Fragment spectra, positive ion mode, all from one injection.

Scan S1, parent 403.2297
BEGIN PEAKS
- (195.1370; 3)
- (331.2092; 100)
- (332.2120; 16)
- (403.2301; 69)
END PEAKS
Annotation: Likely formula C18H36O8 ([M+Na]+, ion C18H36NaO8+). tR 4.1 min.
Possible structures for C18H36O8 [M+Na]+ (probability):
  CC(O)COC(C)COC(C)COC(C)COC(C)COCCC(=O)O: 0.30
  CCC(C)COCCOCCOCCOCCOCCOCCC(=O)O: 0.12
  CC(O)COC(C)COC(C)COC(C)COC(C)COC(C)C(=O)O (in silico): 0.03
  other: 0.55

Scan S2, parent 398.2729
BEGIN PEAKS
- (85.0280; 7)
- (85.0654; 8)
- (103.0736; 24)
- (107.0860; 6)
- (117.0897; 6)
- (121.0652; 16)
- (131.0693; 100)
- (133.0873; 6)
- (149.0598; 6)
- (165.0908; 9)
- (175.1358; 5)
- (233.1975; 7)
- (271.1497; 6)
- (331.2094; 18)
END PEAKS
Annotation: Likely formula C18H36O8 ([M+NH4]+, ion C18H40NO8+). This ion alone may not settle the call. tR 4.2 min.
Peak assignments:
  85.0280 C4H5O2+
  85.0654 C5H9O+
  107.0860 C8H11+
  117.0897 C6H13O2+
  121.0652 C8H9O+
  131.0693 C6H11O3+
  149.0598 C9H9O2+
  165.0908 C10H13O2+
  331.2094 C17H31O6+

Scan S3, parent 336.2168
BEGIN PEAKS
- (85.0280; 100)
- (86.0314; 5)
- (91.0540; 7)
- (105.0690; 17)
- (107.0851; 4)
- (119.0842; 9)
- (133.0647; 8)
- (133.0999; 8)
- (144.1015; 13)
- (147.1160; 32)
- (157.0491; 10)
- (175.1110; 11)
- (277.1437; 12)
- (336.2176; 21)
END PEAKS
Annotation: A weak lead: CAR 12:4, C19H29NO4, [M+H]+. tR 4.2 min.
Peak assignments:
  85.0280 C4H5O2+
  91.0540 C7H7+
  105.0690 C8H9+
  107.0851 C8H11+
  119.0842 C9H11+
  133.0647 C9H9O+
  133.0999 C10H13+
  144.1015 C7H14NO2+
  147.1160 C11H15+
  157.0491 C7H9O4+
  175.1110 C12H15O+
  277.1437 C16H21O4+
  336.2176 C19H30NO4+ (precursor)

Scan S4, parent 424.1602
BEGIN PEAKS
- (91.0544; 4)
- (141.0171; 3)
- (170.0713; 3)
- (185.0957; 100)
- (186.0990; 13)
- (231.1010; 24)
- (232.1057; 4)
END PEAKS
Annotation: Tentatively Naproxen Glucuronide, COc1ccc2cc(C(C)C(=O)OC3OC(C(=O)O)C(O)C(O)C3O)ccc2c1 or a related isomer (C20H22O9, [M+NH4]+). Class: Organooxygen compounds. tR 4.2 min.
Peak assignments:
  185.0957 C13H13O+
  231.1010 C14H15O3+
Possible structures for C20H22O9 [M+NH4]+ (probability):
  Naproxen Glucuronide, COc1ccc2cc(C(C)C(=O)OC3OC(C(=O)O)C(O)C(O)C3O)ccc2c1: 0.68
  other: 0.32

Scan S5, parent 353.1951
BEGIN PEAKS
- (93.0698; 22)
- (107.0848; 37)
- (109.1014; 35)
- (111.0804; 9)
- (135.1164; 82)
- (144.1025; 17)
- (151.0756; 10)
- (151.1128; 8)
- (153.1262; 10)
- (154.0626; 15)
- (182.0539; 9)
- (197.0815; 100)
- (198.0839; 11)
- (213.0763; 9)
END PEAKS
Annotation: Likely formula C19H28O6 ([M+H]+, ion C19H29O6+). tR 4.3 min.
Peak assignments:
  93.0698 C7H9+
  107.0848 C8H11+
  109.1014 C8H13+
  111.0804 C7H11O+
  135.1164 C10H15+
  151.0756 C9H11O2+
  153.1262 C10H17O+
  154.0626 C8H10O3+•
Possible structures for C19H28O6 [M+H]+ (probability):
  COC1=C(OC)C(=O)C(CCCCCCCCCC(=O)O)=C(C)C1=O: 0.15
  other: 0.85

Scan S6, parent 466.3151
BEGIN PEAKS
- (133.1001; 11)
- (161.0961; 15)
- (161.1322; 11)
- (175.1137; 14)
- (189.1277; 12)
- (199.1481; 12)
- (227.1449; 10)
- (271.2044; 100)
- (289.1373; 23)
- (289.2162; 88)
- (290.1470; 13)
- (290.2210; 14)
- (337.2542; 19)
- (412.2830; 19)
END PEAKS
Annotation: Ion formula probably C26H44NO6+. tR 4.4 min.
Peak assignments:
  133.1001 C10H13+
  161.0961 C11H13O+
  161.1322 C12H17+
  189.1277 C13H17O+
  199.1481 C15H19+
  271.2044 C19H27O+
  289.2162 C19H29O2+
  412.2830 C26H38NO3+

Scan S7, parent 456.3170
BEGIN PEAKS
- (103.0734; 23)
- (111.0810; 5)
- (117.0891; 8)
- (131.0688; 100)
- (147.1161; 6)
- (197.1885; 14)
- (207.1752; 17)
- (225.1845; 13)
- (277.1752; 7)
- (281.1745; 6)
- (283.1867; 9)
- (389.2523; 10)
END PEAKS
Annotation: Likely formula C21H42O9 ([M+NH4]+, ion C21H46NO9+). tR 4.5 min.
Peak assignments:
  131.0688 C6H11O3+
  147.1161 C11H15+
  197.1885 C13H25O+
  225.1845 C14H25O2+
  389.2523 C20H37O7+

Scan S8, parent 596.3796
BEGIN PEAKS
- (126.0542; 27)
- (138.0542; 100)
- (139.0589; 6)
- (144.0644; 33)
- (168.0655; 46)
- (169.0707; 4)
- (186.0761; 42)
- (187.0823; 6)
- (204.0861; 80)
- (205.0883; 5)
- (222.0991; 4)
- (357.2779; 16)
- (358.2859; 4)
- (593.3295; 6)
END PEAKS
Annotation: Tentatively CC(=O)NC1C(OC2CC3C4CCC(C(C)CCC(=O)O)C4(C)CCC3C3(C)CCC(O)CC23)OC(CO)C(O)C1O or a related isomer (C32H53NO9, [M+H]+). Class: Steroids and steroid derivatives. tR 4.6 min.
Peak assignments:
  126.0542 C6H8NO2+
  138.0542 C7H8NO2+
  144.0644 C6H10NO3+
  168.0655 C8H10NO3+
  186.0761 C8H12NO4+
  204.0861 C8H14NO5+
  357.2779 C24H37O2+
Possible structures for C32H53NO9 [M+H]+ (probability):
  CC(=O)NC1C(OC2CC3C4CCC(C(C)CCC(=O)O)C4(C)CCC3C3(C)CCC(O)CC23)OC(CO)C(O)C1O: 0.11
  CC(=O)NC1C(OC2CCC3(C)C(C2)CC(O)C2C3CCC3(C)C(C(C)CCC(=O)O)CCC23)OC(CO)C(O)C1O: 0.08
  CC(=O)NC1C(OC2CC3CC(O)CCC3(C)C3CCC4(C)C(C(C)CCC(=O)O)CCC4C23)OC(CO)C(O)C1O: 0.05
  CC(=O)NC1C(OC2CCC3(C)C(CCC4C3CC(O)C3(C)C(C(C)CCC(=O)O)CCC43)C2)OC(CO)C(O)C1O: 0.05
  CC(=O)NC1C(OC2CCC3(C)C(C2)C(O)CC2C4CCC(C(C)CCC(=O)O)C4(C)CCC23)OC(CO)C(O)C1O: 0.04
  other: 0.67

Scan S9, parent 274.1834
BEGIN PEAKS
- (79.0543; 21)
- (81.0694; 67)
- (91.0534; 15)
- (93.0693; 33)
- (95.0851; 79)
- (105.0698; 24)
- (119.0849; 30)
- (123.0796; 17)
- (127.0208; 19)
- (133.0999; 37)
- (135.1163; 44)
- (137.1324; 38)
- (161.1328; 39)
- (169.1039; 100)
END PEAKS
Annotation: Ion formula probably C14H28NO2S+. tR 4.7 min.
Peak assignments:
  79.0543 C6H7+
  81.0694 C6H9+
  91.0534 C7H7+
  93.0693 C7H9+
  95.0851 C7H11+
  105.0698 C8H9+
  119.0849 C9H11+
  123.0796 C8H11O+
  127.0208 C6H7OS+
  133.0999 C10H13+
  135.1163 C10H15+
  137.1324 C10H17+
  169.1039 C10H17S+

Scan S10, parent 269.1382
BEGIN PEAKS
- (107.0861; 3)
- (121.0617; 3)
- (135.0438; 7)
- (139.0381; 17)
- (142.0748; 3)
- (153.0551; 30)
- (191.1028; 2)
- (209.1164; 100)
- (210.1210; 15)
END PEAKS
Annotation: [M+H]+ of C14H20O5; best candidate, uncertain: CCCCCc1oc(CCC(=O)O)c(C(=O)O)c1C. tR 4.7 min.
Peak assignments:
  135.0438 C8H7O2+
  139.0381 C7H7O3+
  209.1164 C12H17O3+
Possible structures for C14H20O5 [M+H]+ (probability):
  CCCCCc1oc(CCC(=O)O)c(C(=O)O)c1C: 0.53
  other: 0.47

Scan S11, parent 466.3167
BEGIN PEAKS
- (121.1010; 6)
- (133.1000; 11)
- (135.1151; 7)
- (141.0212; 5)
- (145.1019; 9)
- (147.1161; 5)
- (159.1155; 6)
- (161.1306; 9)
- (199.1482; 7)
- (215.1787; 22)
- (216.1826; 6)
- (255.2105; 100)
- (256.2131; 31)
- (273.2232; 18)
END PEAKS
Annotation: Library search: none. Formula: undetermined. Fragments with one fitting formula: 159.1155 C12H15+, 133.1000 C10H13+, 121.1010 C9H13+. tR 4.7 min.

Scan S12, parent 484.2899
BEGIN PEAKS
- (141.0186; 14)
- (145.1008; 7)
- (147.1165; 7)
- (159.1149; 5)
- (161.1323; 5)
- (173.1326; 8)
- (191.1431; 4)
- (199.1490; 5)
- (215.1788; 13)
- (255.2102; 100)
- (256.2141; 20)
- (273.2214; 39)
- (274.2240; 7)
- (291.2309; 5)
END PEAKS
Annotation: [M+NH4]+ of C25H38O8; probably Androsterone glucuronide, CC12CCC3C(CCC4CC(OC5OC(C(=O)O)C(O)C(O)C5O)CCC43C)C1CCC2=O or a near isomer. Class: Steroids and steroid derivatives. tR 4.7 min.
Peak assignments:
  141.0186 C6H5O4+
  145.1008 C11H13+
  147.1165 C11H15+
  161.1323 C12H17+
  173.1326 C13H17+
  191.1431 C13H19O+
  215.1788 C16H23+
  255.2102 C19H27+
  273.2214 C19H29O+
  291.2309 C19H31O2+
Possible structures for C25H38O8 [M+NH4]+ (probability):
  Androsterone glucuronide, CC12CCC3C(CCC4CC(OC5OC(C(=O)O)C(O)C(O)C5O)CCC43C)C1CCC2=O: 0.75
  5alpha-dihydrotestosterone 17-O-(beta-glucuronate), CC12CCC(=O)CC1CCC1C2CCC2(C)C(OC3OC(C(=O)O)C(O)C(O)C3O)CCC12: 0.05
  other: 0.20

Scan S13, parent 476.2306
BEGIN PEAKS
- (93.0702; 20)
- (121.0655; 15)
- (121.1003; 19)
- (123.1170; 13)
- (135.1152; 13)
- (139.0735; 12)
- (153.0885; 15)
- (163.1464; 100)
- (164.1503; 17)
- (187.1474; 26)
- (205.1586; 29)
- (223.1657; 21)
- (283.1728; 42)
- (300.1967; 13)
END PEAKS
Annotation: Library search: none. Formula: undetermined. Neutral losses: C6H8O6 to 300.1967. Fragments with one fitting formula: 123.1170 C9H15+, 121.1003 C9H13+, 93.0702 C7H9+. tR 4.8 min.

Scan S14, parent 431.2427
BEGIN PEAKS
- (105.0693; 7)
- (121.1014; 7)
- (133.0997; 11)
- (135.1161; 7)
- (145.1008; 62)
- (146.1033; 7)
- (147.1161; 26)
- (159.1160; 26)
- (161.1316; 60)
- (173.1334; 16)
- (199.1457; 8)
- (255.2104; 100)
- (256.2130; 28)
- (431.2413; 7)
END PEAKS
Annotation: [M+H-2H2O]+ of C25H38O8; probably Androsterone glucuronide, CC12CCC3C(CCC4CC(OC5OC(C(=O)O)C(O)C(O)C5O)CCC43C)C1CCC2=O or a near isomer. Class: Steroids and steroid derivatives. tR 4.8 min.
Peak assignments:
  105.0693 C8H9+
  121.1014 C9H13+
  133.0997 C10H13+
  135.1161 C10H15+
  145.1008 C11H13+
  147.1161 C11H15+
  159.1160 C12H15+
  161.1316 C12H17+
  255.2104 C19H27+
  431.2413 C25H35O6+ (precursor)
Possible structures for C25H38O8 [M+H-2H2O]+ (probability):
  Androsterone glucuronide, CC12CCC3C(CCC4CC(OC5OC(C(=O)O)C(O)C(O)C5O)CCC43C)C1CCC2=O: 0.82
  5alpha-dihydrotestosterone 17-O-(beta-glucuronate), CC12CCC(=O)CC1CCC1C2CCC2(C)C(OC3OC(C(=O)O)C(O)C(O)C3O)CCC12: 0.06
  other: 0.12

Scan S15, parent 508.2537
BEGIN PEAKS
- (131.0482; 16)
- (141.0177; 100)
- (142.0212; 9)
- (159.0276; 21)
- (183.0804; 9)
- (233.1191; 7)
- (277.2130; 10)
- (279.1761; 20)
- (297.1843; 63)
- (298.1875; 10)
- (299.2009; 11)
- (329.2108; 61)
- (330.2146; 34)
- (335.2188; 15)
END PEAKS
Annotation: Likely formula C26H34O9 ([M+NH4]+, ion C26H38NO9+). tR 4.9 min.
Peak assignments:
  131.0482 C9H7O+
  141.0177 C6H5O4+
  159.0276 C6H7O5+
  183.0804 C13H11O+
  297.1843 C20H25O2+
  299.2009 C20H27O2+
  329.2108 C21H29O3+
  335.2188 C20H31O4+

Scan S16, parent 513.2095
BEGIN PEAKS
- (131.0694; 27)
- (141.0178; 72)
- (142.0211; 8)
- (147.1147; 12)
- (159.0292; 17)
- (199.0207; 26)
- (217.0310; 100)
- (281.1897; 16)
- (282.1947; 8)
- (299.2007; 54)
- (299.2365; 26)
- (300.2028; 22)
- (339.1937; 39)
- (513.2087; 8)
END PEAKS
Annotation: Likely formula C26H34O9 ([M+Na]+, ion C26H34NaO9+). tR 4.9 min.
Peak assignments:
  131.0694 C6H11O3+
  141.0178 C6H5O4+
  199.0207 C6H8NaO6+
  217.0310 C6H10NaO7+
  281.1897 C20H25O+
  299.2007 C20H27O2+
  299.2365 C21H31O+
  513.2087 C26H34NaO9+ (precursor)

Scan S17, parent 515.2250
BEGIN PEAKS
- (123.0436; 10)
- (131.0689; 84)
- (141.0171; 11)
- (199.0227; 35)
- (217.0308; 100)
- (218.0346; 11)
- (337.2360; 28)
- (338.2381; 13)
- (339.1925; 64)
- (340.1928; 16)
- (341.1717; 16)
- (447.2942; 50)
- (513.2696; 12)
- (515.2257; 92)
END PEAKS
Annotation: Likely formula C26H36O9 ([M+Na]+, ion C26H36NaO9+). tR 4.9 min.
Peak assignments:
  123.0436 C7H7O2+
  131.0689 C6H11O3+
  141.0171 C6H5O4+
  199.0227 C8H7O6+
  217.0308 C6H10NaO7+
  337.2360 C20H33O4+
  339.1925 C20H28NaO3+
  515.2257 C26H36NaO9+ (precursor)

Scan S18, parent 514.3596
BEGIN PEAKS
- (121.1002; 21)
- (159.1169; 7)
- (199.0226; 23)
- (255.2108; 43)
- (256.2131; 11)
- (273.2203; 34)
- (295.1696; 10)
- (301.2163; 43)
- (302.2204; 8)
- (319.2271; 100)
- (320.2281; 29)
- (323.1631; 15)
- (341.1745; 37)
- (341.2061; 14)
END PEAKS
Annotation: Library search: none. Formula: undetermined. Fragments with one fitting formula: 159.1169 C12H15+, 121.1002 C9H13+. tR 5.0 min.

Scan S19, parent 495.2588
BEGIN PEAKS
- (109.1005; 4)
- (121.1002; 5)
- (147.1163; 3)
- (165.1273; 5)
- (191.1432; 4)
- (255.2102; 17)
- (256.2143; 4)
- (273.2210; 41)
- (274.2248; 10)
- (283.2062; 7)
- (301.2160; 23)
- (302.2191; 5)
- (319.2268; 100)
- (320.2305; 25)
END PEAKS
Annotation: Ion formula probably C26H39O9+. tR 5.0 min.
Peak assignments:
  121.1002 C9H13+
  165.1273 C11H17O+
  255.2102 C19H27+
  273.2210 C19H29O+
  283.2062 C20H27O+
  301.2160 C20H29O2+
  319.2268 C20H31O3+
Possible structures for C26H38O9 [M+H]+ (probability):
  CC12CCC3C(CCC4C(C)(C(=O)OC5OC(C(=O)O)C(O)C(O)C5O)CCCC34C)(CC1=O)C2 (in silico): 0.11
  other: 0.89

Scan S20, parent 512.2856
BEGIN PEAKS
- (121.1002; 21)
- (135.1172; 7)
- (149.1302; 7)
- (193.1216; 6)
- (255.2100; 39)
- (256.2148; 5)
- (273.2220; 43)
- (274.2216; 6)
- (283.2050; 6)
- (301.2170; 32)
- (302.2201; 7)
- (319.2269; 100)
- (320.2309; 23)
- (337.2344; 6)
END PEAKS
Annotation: Likely formula C26H38O9 ([M+NH4]+, ion C26H42NO9+). tR 5.0 min.
Peak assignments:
  121.1002 C9H13+
  135.1172 C10H15+
  193.1216 C12H17O2+
  255.2100 C19H27+
  283.2050 C20H27O+
  319.2269 C20H31O3+
  337.2344 C20H33O4+

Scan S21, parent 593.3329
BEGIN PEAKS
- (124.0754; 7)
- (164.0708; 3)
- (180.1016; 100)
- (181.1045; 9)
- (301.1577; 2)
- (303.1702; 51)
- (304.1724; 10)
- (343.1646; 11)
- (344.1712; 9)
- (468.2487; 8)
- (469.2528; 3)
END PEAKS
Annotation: [M+H]+ of C33H44N4O6; best candidate, uncertain: Urobilinogen, CCC1=C(C)C(Cc2[nH]c(Cc3[nH]c(CC4NC(=O)C(C)=C4CC)c(C)c3CCC(=O)O)c(CCC(=O)O)c2C)NC1=O. Class: Tetrapyrroles and derivatives. tR 5.3 min.
Peak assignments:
  124.0754 C7H10NO+
  180.1016 C10H14NO2+
  303.1702 C17H23N2O3+
  343.1646 C19H23N2O4+
Possible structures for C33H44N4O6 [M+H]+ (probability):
  Urobilinogen, CCC1=C(C)C(Cc2[nH]c(Cc3[nH]c(CC4NC(=O)C(C)=C4CC)c(C)c3CCC(=O)O)c(CCC(=O)O)c2C)NC1=O: 0.69
  CCC1=C(C)C(Cc2[nH]c(Cc3[nH]c(CC4NC(=O)C(CC)=C4C)c(C)c3CCC(=O)O)c(CCC(=O)O)c2C)NC1=O: 0.06
  other: 0.25

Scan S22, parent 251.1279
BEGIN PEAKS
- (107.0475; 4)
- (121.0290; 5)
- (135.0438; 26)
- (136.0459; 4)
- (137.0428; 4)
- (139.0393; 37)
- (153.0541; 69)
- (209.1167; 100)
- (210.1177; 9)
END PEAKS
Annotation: Likely formula C14H18O4 ([M+H]+, ion C14H19O4+). tR 5.4 min.
Peak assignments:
  135.0438 C8H7O2+
  139.0393 C7H7O3+
  153.0541 C8H9O3+
  209.1167 C12H17O3+

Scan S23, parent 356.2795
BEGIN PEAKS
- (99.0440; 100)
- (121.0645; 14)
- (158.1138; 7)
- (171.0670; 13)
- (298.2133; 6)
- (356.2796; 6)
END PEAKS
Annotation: Ion formula probably C20H38NO4+. tR 5.7 min.
Peak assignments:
  99.0440 C5H7O2+
  121.0645 C8H9O+
  356.2796 C20H38NO4+ (precursor)

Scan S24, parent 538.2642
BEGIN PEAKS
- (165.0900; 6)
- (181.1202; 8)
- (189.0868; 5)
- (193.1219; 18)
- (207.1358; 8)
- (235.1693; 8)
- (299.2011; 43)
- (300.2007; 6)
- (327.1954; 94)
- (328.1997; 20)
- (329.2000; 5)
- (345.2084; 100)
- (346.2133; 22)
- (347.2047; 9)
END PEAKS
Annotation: Ion formula probably C27H40NO10+. tR 5.7 min.
Peak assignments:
  165.0900 C10H13O2+
  193.1219 C12H17O2+
  235.1693 C15H23O2+
  299.2011 C20H27O2+
  327.1954 C21H27O3+
  345.2084 C24H27NO+•
  347.2047 C17H31O7+

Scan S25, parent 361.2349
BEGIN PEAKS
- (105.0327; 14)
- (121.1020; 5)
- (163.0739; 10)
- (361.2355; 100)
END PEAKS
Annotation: Ion formula probably C20H34NaO4+. A better scan would help confirm this. tR 6.6 min.
Peak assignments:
  105.0327 C7H5O+
  163.0739 C10H11O2+
  361.2355 C20H34NaO4+ (precursor)

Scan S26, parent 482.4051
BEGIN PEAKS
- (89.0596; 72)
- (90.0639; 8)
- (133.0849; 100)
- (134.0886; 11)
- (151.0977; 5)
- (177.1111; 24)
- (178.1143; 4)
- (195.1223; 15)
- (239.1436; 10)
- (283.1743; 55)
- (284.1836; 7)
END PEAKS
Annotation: Likely formula C25H52O7 ([M+NH4]+, ion C25H56NO7+). Class: Organooxygen compounds. tR 7.5 min.
Peak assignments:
  195.1223 C8H19O5+
  283.1743 C12H27O7+
Possible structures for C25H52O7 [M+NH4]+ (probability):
  CCCCCCCCCCCCCOCCOCCOCCOCCOCCOCCO: 0.27
  CCCCCCCCCCCC(C)OCCOCCOCCOCCOCCOCCO (in silico): 0.08
  other: 0.65

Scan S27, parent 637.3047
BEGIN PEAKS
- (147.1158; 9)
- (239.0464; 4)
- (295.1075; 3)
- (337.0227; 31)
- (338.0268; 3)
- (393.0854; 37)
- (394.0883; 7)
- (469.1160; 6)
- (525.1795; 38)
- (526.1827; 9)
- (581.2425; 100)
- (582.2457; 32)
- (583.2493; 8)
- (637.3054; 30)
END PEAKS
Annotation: Ion formula probably C33H51O8P2+. tR 8.1 min.
Peak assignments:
  147.1158 C11H15+
  239.0464 C11H12O4P+
  393.0854 C15H23O8P2+
  469.1160 C21H27O8P2+
  525.1795 C25H35O8P2+
  581.2425 C29H43O8P2+
  637.3054 C33H51O8P2+ (precursor)
Possible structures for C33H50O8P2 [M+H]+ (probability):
  CC(C)(C)c1ccc(OP2(=O)OCC3(CO2)COP(=O)(Oc2ccc(C(C)(C)C)cc2C(C)(C)C)OC3)c(C(C)(C)C)c1: 0.47
  other: 0.53

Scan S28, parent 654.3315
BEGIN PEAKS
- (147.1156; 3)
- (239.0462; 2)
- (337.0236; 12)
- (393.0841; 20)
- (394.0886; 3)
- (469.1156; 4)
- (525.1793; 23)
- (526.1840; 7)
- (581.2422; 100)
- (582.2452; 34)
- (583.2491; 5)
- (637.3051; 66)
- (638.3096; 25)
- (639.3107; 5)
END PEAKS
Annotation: Ion formula probably C33H54NO8P2+. This spectrum alone may not be enough to confirm it. tR 8.1 min.
Peak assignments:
  393.0841 C15H23O8P2+
  469.1156 C21H27O8P2+
  525.1793 C25H35O8P2+
  581.2422 C29H43O8P2+
  637.3051 C33H51O8P2+
Possible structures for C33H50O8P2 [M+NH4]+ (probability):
  CC(C)(C)c1ccc(OP2(=O)OCC3(CO2)COP(=O)(Oc2ccc(C(C)(C)C)cc2C(C)(C)C)OC3)c(C(C)(C)C)c1: 0.34
  other: 0.66

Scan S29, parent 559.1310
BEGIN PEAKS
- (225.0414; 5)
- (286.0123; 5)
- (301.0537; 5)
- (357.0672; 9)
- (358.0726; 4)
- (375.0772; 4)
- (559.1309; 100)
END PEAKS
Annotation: Reads as siloxane background ion. A better scan would help confirm this. tR 8.3 min.

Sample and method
Sample origin: Homo sapiens
Mass spectrometer: maXis
Material: urine
Treatment: storage in fridge for 24 hours
Title: Urine Storage Study 5.16.22
Tags: Human, Urine, Metabolomics, Storage Study
